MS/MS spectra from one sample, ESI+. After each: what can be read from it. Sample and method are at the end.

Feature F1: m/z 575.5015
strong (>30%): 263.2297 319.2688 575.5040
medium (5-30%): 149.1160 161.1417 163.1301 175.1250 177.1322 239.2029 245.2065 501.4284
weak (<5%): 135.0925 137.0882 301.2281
Composition C37H67O4+; not identified further. A better scan would help confirm this. tR 898 s.

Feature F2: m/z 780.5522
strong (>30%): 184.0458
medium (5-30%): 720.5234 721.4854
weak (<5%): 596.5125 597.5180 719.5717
Ion formula probably C44H79NO8P+. tR 1054 s.

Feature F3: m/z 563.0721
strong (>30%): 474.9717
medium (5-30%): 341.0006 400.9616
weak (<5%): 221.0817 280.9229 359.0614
Reads as siloxane background ion. A better scan would help confirm this. Estimated probability 0.93. tR 1034 s.

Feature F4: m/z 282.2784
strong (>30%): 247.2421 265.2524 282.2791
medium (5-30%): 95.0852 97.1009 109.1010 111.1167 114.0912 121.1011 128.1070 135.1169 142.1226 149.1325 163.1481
A weak lead: FA 18:1 amide, C18H35NO, [M+H]+. Estimated probability 0.61. tR 918 s.
Fragment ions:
  282.2791 C18H36NO+ precursor
  265.2524 C18H33O+
  247.2421 C18H31+
  149.1325 C11H17+
  142.1226 C8H16NO+
  135.1169 C10H15+
  128.1070 C7H14NO+
  121.1011 C9H13+
  114.0912 C6H12NO+
  111.1167 C8H15+
  109.1010 C8H13+
  97.1009 C7H13+
  95.0852 C7H11+

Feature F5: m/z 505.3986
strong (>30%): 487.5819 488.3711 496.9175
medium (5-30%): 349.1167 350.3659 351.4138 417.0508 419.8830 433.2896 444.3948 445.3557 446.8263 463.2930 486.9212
Ion formula probably C30H53N2O4+. A better scan would help confirm this. tR 885 s.

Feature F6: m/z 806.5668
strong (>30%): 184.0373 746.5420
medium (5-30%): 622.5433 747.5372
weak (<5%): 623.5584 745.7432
Probably PC 38:6, C46H80NO8P, as [M+H]+. A better scan would help confirm this. Estimated probability 0.71. tR 1048 s.
Fragment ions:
  184.0373 C4H11NO5P+

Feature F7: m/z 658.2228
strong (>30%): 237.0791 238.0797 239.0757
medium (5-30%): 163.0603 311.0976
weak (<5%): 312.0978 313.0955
Candidate ion formulas, none certain: C31H36N3O13+ 0.14. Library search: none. tR 988 s.

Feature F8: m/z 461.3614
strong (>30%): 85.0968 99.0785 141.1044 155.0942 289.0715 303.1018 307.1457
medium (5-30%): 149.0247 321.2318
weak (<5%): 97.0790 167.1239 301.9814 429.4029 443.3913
Composition C29H49O4+; not identified further. A better scan would help confirm this. Some main peaks are unassigned, so the spectrum may be mixed. tR 970 s.

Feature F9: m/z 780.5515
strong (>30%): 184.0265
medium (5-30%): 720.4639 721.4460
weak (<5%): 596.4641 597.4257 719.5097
Ion formula probably C44H79NO8P+. Some main peaks are unassigned, so the spectrum may be mixed. tR 1013 s.

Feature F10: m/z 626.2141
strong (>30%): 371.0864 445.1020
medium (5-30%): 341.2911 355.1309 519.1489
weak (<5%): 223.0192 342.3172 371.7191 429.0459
Reads as siloxane background ion. A better scan would help confirm this. Estimated probability 0.93. tR 967 s.

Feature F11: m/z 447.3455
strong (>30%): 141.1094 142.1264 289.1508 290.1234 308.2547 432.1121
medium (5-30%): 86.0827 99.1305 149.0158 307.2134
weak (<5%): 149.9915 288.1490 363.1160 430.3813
Ion formula probably C28H47O4+. A better scan would help confirm this. Some main peaks are unassigned, so the spectrum may be mixed. tR 904 s.

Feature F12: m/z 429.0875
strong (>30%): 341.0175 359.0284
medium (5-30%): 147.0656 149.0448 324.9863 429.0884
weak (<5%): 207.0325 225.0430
Reads as siloxane background ion. Estimated probability 0.95. tR 903 s.

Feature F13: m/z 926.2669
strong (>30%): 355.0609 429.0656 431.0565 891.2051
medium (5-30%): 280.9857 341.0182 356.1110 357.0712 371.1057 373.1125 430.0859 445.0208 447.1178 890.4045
Reads as siloxane background ion. A better scan would help confirm this. Estimated probability 0.93. tR 1041 s.

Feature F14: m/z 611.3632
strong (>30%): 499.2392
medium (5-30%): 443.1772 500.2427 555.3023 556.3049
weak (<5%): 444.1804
Ion formula probably C40H52O3P+. Class: Benzene and substituted derivatives. Estimated probability 0.66. tR 977 s.
Structure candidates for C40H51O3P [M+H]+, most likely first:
  10% CC(C)(C)c1ccc(OP(Oc2ccc(-c3ccccc3)cc2)Oc2ccc(C(C)(C)C)cc2C(C)(C)C)c(C(C)(C)C)c1 (in silico)
  90% something else
Fragment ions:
  555.3023 C36H44O3P+
  499.2392 C32H36O3P+
  443.1772 C28H28O3P+

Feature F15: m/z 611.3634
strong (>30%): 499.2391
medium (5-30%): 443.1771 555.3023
Ion formula probably C40H52O3P+. Class: Benzene and substituted derivatives. Estimated probability 0.66. tR 938 s.
Structure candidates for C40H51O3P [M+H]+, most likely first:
  10% CC(C)(C)c1ccc(OP(Oc2ccc(-c3ccccc3)cc2)Oc2ccc(C(C)(C)C)cc2C(C)(C)C)c(C(C)(C)C)c1 (in silico)
  90% something else
Fragment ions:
  555.3023 C36H44O3P+
  499.2391 C32H36O3P+
  443.1771 C28H28O3P+

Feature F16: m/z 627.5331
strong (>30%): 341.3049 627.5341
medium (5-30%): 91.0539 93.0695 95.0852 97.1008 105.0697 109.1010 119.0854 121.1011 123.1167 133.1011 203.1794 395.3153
Ion formula probably C41H71O4+. tR 1011 s.
Fragment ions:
  627.5341 C41H71O4+ precursor
  395.3153 C24H43O4+
  341.3049 C21H41O3+
  203.1794 C15H23+
  133.1011 C10H13+
  123.1167 C9H15+
  121.1011 C9H13+
  119.0854 C9H11+
  109.1010 C8H13+
  105.0697 C8H9+
  97.1008 C7H13+
  95.0852 C7H11+
  93.0695 C7H9+
  91.0539 C7H7+

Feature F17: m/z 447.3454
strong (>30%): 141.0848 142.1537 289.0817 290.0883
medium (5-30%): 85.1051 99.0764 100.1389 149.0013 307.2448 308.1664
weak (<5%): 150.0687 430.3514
Ion formula probably C28H47O4+. Some main peaks are unassigned, so the spectrum may be mixed. tR 951 s.

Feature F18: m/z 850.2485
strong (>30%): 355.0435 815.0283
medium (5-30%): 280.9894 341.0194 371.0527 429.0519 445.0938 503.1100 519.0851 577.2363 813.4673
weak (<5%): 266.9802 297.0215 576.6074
Reads as siloxane background ion. A better scan would help confirm this. Estimated probability 0.93. tR 941 s.

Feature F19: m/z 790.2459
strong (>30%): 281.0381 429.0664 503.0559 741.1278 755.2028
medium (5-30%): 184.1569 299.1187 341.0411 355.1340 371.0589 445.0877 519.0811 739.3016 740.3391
Reads as siloxane background ion. A better scan would help confirm this. Estimated probability 0.93. tR 1025 s.

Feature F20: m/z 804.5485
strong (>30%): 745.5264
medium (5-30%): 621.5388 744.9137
Composition C44H80NNaO8P+; not identified further. A better scan would help confirm this. Some main peaks are unassigned, so the spectrum may be mixed. tR 1048 s.

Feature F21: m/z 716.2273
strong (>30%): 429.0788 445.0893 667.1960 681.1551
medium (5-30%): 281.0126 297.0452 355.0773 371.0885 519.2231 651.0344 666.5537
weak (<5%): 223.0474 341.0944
Reads as siloxane background ion. A better scan would help confirm this. Estimated probability 0.93. tR 901 s.

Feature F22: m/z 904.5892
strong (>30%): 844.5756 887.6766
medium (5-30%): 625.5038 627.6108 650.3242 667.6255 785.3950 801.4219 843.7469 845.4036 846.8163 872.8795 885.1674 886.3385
Ion formula probably C47H87NO13P+. Some main peaks are unassigned, so the spectrum may be mixed. tR 1010 s.

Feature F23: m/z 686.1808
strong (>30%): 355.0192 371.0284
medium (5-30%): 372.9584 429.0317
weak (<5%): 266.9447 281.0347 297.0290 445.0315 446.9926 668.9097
Reads as siloxane background ion. A better scan would help confirm this. Estimated probability 0.93. tR 960 s.

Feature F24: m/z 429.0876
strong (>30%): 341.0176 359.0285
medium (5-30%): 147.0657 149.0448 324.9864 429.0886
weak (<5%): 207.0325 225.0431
Reads as siloxane background ion. Estimated probability 0.95. tR 972 s.

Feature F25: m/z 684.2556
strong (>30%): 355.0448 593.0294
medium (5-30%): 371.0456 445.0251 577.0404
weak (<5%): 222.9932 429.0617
Reads as siloxane background ion. A better scan would help confirm this. Estimated probability 0.93. tR 987 s.

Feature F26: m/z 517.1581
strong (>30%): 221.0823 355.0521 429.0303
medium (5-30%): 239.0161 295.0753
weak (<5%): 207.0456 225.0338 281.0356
Reads as siloxane background ion. A better scan would help confirm this. Estimated probability 0.93. tR 922 s.

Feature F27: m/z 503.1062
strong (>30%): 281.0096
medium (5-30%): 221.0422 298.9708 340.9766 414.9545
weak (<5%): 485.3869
Reads as siloxane background ion. A better scan would help confirm this. Estimated probability 0.93. tR 1021 s.

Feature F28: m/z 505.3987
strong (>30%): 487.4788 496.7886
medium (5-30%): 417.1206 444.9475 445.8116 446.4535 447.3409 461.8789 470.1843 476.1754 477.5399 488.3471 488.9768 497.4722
Reads as siloxane background ion. A better scan would help confirm this. Estimated probability 0.93. tR 948 s.

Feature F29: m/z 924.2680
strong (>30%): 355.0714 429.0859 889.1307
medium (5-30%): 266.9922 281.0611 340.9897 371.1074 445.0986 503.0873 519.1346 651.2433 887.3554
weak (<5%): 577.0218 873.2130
Reads as siloxane background ion. A better scan would help confirm this. Estimated probability 0.93. tR 1041 s.

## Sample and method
Species: Homo sapiens
Material: plasma
Method: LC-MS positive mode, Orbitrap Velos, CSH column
Extract: modified Folch chloroform/methanol
Dataset: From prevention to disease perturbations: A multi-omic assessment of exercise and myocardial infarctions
